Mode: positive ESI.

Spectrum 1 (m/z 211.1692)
55.055   25 <C4H7+>
57.070   12 <C4H9+>
67.054   32 <C5H7+>
69.070   29 <C5H9+>
71.049   20 <C4H7O+>
81.070   45 <C6H9+>
83.085   48 <C6H11+>
85.065   13 <C5H9O+>
88.952   15
91.054   18 <C7H7+>
93.070   19 <C7H9+>
95.085   87 <C7H11+>
97.065   21 <C6H9O+>
97.101   25 <C7H13+>
105.033   45
105.070   16 <C8H9+>
107.086   18 <C8H11+>
109.101   66 <C8H13+>
111.080   13 <C7H11O+>
119.086   23
123.117   17 <C9H15+ loss of C4H8O2>
133.101   39 <C10H13+ loss of C3H10O2>
137.096   15 <C9H13O+ loss of C4H10O>
142.061   80
147.117   23 <C11H15+ loss of C2H8O2>
149.060   100
149.132   14 <C11H17+ loss of C2H6O2>
151.112   17 <C10H15O+ loss of C3H8O>
151.148   14 <C11H19+ loss of C2H4O2>
170.096   77
171.149   12
175.148   63 <C13H19+ loss of 2 H2O>
187.985   13
193.122   21
193.159   33 <C13H21O+ loss of H2O>
211.169   34 <C13H23O2+ (precursor)>
-> Ion formula C13H23O2+; adduct and structure open. Confidence 1.00. RT = 294 s

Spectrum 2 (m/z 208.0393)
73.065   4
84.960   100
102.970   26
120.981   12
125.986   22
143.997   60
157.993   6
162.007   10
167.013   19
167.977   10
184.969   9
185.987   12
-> Probably not a sample metabolite as such: calcium adduct ion, CaC7H10N3O2+. Confidence 0.63. RT = 298 s

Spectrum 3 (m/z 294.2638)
57.070   26 <C4H9+>
58.065   57
59.049   100 <C3H7O+>
67.054   5 <C5H7+>
81.070   14 <C6H9+>
83.085   5 <C6H11+>
90.977   14
91.054   22 <C7H7+>
95.085   17 <C7H11+>
97.101   6 <C7H13+>
101.060   13 <C5H9O2+>
105.070   23 <C8H9+>
109.101   11 <C8H13+>
115.112   24 <C7H15O+>
117.070   17
117.091   4 <C6H13O2+>
121.101   5 <C9H13+>
123.117   4 <C9H15+>
158.964   4
173.153   26
191.086   7
208.984   11
233.132   41
249.205   38 <C13H29O4+ loss of C2H7N>
252.974   19
257.966   5
277.216   6
-> Tentative composition C15H36NO4+. This spectrum alone may not be enough to confirm it. Confidence 0.76. RT = 294 s

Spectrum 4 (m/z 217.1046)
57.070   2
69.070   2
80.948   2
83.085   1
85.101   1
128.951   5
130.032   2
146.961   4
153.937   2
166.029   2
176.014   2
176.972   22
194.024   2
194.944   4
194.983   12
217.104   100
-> Tentative composition C8H18NaO5+. This spectrum alone may not be enough to confirm it. RT = 298 s

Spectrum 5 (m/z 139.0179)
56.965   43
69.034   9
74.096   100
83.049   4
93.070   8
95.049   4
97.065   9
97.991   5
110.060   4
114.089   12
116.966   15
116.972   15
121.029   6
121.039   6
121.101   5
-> No formula scored well. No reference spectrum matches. RT = 299 s

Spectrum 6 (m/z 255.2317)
55.054   5 <C4H7+>
57.070   25 <C4H9+>
67.054   5 <C5H7+>
69.070   12 <C5H9+>
71.086   11 <C5H11+>
81.070   10 <C6H9+>
83.085   14 <C6H11+>
85.101   6 <C6H13+>
93.070   5 <C7H9+>
95.085   14 <C7H11+>
97.065   6 <C6H9O+>
97.101   9 <C7H13+>
107.085   9 <C8H11+>
109.101   17 <C8H13+>
111.080   7 <C7H11O+>
121.101   9 <C9H13+>
123.117   6 <C9H15+>
125.096   6 <C8H13O+>
135.117   10 <C10H15+>
137.096   7 <C9H13O+>
139.075   10
139.112   5 <C9H15O+>
149.132   15
151.148   11 <C11H19+>
163.148   5
167.143   8 <C11H19O+ loss of C5H12O>
195.138   100
196.141   9
199.096   5
219.211   11 <C16H27+ loss of 2 H2O>
232.928   4
237.185   5
237.221   6 <C16H29O+ loss of H2O>
255.231   4 <C16H31O2+ (precursor)>
-> Ion C16H31O2+, likely [M+H]+ of C16H30O2; structure open. Confidence 0.78. RT = 300 s

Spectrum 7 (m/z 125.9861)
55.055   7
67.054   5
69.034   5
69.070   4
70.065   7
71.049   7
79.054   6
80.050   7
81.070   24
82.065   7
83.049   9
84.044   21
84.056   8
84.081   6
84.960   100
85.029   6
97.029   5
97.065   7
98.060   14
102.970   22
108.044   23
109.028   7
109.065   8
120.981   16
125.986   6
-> Probably not a sample metabolite as such: calcium adduct ion, CaC3H4NO2+. Confidence 0.65. RT = 300 s

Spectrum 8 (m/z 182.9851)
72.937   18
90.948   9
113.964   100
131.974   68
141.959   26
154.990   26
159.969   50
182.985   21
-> Reads as inorganic or metal-containing ion. Confidence 0.80. RT = 297 s

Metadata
Acquired on: Q Exactive
This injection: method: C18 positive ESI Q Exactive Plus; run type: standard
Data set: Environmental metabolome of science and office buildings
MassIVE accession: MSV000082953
